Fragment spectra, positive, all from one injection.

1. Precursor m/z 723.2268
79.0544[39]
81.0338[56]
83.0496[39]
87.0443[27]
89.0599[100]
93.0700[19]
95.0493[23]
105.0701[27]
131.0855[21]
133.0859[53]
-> By mass alone: 133.0859 C6H13O3+, 131.0855 C10H11+, 105.0701 C8H9+, 95.0493 C6H7O+, 93.0700 C7H9+, 89.0599 C4H9O2+, 87.0443 C4H7O2+, 83.0496 C5H7O+, 81.0338 C5H5O+, 79.0544 C6H7+. Commonly read as 133.0859 (polyethylene glycol unit), 89.0599 (polyethylene glycol unit), though other structures fit. Formula candidates: C37H39O15+ 0.18; C35H40NaO15+ 0.10. RT 209 s.

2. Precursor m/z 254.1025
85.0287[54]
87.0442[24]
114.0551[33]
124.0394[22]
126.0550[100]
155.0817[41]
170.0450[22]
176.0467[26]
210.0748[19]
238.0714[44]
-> Tentative composition C12H16NO5+. RT 25 s.
Peaks: m/z 238.0714 C11H12NO5+ (loss of CH4); m/z 176.0467 C10H8O3+•; m/z 170.0450 C7H8NO4+ (loss of C5H8O); m/z 126.0550 C6H8NO2+; m/z 124.0394 C6H6NO2+; m/z 114.0551 C5H8NO2+; m/z 87.0442 C4H7O2+; m/z 85.0287 C4H5O2+

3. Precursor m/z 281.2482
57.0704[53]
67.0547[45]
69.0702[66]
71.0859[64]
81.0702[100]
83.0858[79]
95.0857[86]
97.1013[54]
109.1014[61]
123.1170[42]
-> Tentative composition C18H33O2+. This scan alone may not settle the call. RT 260 s.
Peaks: m/z 123.1170 C9H15+; m/z 109.1014 C8H13+; m/z 97.1013 C7H13+; m/z 95.0857 C7H11+; m/z 83.0858 C6H11+; m/z 81.0702 C6H9+; m/z 71.0859 C5H11+; m/z 69.0702 C5H9+; m/z 67.0547 C5H7+; m/z 57.0704 C4H9+

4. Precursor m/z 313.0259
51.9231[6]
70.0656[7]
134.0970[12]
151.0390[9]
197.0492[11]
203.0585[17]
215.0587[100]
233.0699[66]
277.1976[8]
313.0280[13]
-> Losses from the precursor: SO3 to 233.0699. By mass alone: 70.0656 C4H8N+. RT 36 s.

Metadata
Organism or sample type: Homo sapiens
MS platform: Q Exactive
Study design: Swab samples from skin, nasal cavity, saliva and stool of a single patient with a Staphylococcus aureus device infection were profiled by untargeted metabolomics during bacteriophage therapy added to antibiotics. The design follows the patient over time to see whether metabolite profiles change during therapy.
Treatment: bacteriophage therapy with antibiotics
Material: skin swab
Time: day 21
Method: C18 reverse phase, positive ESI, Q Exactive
Clinical group: Staphylococcus aureus device infection
Extract: ethanol-water (1:1)
Study: Bacteriophage
